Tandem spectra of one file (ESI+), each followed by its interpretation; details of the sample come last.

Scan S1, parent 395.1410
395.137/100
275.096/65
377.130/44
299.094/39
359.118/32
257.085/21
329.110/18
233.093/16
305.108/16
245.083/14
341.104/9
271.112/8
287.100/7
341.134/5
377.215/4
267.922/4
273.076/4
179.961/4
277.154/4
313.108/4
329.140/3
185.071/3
Tentative composition C19H24ClN2O5+. Retention time: 1.1 min.
Peaks:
395.137 = precursor
359.118 = C19H20ClN2O3+ (2 H2O lost)
341.104 = C19H18ClN2O2+ (3 H2O lost)
305.108 = C16H18ClN2O2+ (C3H6O3 lost)
299.094 = C17H16ClN2O+ (C2H8O4 lost)
277.154 = C15H21N2O3+
275.096 = C15H16ClN2O+
273.076 = C15H13O5+
271.112 = C14H20ClO3+
257.085 = C15H14ClN2+
185.071 = C11H9N2O+
Ranked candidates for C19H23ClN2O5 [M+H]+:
CCc1ccc(Cc2cc(C3OC(CO)C(O)C(O)C3O)ccc2Cl)nn1: 0.40
none of these: 0.60

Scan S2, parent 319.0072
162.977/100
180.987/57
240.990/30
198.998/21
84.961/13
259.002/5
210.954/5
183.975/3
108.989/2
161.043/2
Reads as inorganic or metal-containing ion. Retention time: 1.0 min.

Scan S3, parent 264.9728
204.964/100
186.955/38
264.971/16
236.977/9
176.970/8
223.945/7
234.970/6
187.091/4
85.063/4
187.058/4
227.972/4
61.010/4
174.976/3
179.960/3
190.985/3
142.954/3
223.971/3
Reads as inorganic or metal-containing ion. Retention time: 1.4 min.

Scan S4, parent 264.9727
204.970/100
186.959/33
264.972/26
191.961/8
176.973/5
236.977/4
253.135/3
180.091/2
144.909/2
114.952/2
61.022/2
Reads as inorganic or metal-containing ion. Retention time: 0.9 min.

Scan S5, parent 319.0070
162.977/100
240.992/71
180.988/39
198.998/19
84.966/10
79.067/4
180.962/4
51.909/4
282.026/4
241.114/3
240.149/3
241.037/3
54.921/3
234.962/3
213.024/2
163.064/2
Reads as inorganic or metal-containing ion. Retention time: 1.0 min.

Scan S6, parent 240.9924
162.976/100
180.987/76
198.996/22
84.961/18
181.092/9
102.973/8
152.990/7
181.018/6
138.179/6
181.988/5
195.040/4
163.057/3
Reads as inorganic or metal-containing ion. Retention time: 1.1 min.

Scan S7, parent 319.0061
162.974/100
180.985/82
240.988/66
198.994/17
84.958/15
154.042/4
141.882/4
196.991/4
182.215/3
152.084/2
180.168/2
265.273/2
Reads as inorganic or metal-containing ion. Retention time: 1.3 min.

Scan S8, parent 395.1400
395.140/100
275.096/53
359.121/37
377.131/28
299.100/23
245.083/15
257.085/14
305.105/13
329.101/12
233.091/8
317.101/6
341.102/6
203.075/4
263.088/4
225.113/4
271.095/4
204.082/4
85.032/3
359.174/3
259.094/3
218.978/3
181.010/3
C19H24ClN2O5+; most likely C19H23ClN2O5 as [M+H]+. No structure assigned. Retention time: 1.1 min.
Peaks:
395.140 = precursor
305.105 = C16H18ClN2O2+ (C3H6O3 lost)
275.096 = C15H16ClN2O+
257.085 = C15H14ClN2+
225.113 = C12H17O4+
204.082 = C15H10N+
Ranked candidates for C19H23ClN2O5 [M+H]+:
CCc1ccc(Cc2cc(C3OC(CO)C(O)C(O)C3O)ccc2Cl)nn1: 0.40
none of these: 0.60

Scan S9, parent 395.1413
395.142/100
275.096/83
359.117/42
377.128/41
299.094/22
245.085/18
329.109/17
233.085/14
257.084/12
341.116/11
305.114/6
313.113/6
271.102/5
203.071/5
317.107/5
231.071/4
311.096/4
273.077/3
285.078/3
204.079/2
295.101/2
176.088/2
Candidate ion formulas, none certain: C17H23N4O5S+, score 0.35. Losses from the precursor: H2O to 377.128, 2 H2O to 359.117, C6H10O5 to 233.085. Retention time: 0.9 min.

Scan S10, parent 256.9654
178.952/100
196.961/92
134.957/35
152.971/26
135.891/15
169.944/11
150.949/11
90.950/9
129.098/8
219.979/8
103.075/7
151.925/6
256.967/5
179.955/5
Reads as inorganic or metal-containing ion. Retention time: 1.1 min.

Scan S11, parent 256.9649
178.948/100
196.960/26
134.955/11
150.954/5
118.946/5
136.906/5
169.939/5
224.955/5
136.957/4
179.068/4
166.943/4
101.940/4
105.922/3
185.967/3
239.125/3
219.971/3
Reads as inorganic or metal-containing ion. Retention time: 1.2 min.

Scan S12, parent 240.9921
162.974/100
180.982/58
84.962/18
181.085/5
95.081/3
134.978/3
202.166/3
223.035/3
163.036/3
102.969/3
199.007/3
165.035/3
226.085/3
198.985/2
Reads as inorganic or metal-containing ion. Retention time: 1.4 min.

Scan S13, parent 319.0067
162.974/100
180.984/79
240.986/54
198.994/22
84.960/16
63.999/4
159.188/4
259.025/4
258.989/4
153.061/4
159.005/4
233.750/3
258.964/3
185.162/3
Reads as inorganic or metal-containing ion. Retention time: 1.5 min.

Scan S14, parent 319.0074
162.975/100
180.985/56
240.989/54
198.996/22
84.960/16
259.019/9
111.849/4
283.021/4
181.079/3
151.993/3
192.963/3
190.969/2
Reads as inorganic or metal-containing ion. Retention time: 1.2 min.

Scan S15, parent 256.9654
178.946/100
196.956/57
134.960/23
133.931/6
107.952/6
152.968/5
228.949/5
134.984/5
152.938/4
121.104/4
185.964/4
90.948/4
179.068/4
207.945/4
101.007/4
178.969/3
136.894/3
Reads as inorganic or metal-containing ion. Retention time: 1.4 min.

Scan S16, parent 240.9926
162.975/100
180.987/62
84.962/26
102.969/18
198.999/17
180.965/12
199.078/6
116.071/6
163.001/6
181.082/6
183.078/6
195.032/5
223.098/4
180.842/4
Reads as inorganic or metal-containing ion. Retention time: 1.2 min.

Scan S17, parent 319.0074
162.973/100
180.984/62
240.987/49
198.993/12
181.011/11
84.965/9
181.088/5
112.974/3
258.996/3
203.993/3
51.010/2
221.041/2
Reads as inorganic or metal-containing ion. Retention time: 1.5 min.

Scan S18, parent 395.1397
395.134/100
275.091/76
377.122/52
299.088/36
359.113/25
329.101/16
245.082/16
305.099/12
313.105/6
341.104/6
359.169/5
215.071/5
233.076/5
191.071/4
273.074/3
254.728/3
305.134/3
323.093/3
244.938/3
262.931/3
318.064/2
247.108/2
Tentatively aloesin, CC(=O)Cc1cc(=O)c2c(C)cc(O)c(C3OC(CO)C(O)C(O)C3O)c2o1 (C19H22O9, [M+H]+). Retention time: 1.3 min.
Peaks:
395.134 = precursor
377.122 = C19H21O8+ (H2O lost)
359.113 = C19H19O7+ (2 H2O lost)
341.104 = C19H17O6+ (3 H2O lost)
329.101 = C18H17O6+ (CH6O3 lost)
275.091 = C15H15O5+
245.082 = C14H13O4+
215.071 = C13H11O3+
191.071 = C11H11O3+
Ranked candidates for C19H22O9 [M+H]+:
aloesin, CC(=O)Cc1cc(=O)c2c(C)cc(O)c(C3OC(CO)C(O)C(O)C3O)c2o1: 0.67
none of these: 0.33

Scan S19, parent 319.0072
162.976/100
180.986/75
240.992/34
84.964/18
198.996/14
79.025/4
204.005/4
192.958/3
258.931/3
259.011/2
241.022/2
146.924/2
Reads as inorganic or metal-containing ion. Retention time: 1.0 min.

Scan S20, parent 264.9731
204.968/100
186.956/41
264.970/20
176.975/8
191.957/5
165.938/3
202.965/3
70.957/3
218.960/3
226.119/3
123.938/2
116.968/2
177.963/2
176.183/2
Reads as inorganic or metal-containing ion. Retention time: 1.1 min.

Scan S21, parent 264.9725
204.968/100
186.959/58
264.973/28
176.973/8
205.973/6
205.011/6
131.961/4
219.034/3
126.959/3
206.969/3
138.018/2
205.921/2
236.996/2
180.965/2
Reads as inorganic or metal-containing ion. Retention time: 1.1 min.

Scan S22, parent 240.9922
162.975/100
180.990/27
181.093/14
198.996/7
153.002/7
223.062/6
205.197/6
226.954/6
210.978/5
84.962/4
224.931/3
Reads as inorganic or metal-containing ion. Retention time: 0.9 min.

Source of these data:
Instrument: Maxis II HD Bruker q-TOF
Preparation in this study: Natural product library plate 15 injected at 5 or 10 uL; Bruker Maxis II HD q-TOF, data-dependent MS/MS with varied filtering windows.
This injection: material: NIH natural products library plate 15; method: filtering window 0.5 Da
Data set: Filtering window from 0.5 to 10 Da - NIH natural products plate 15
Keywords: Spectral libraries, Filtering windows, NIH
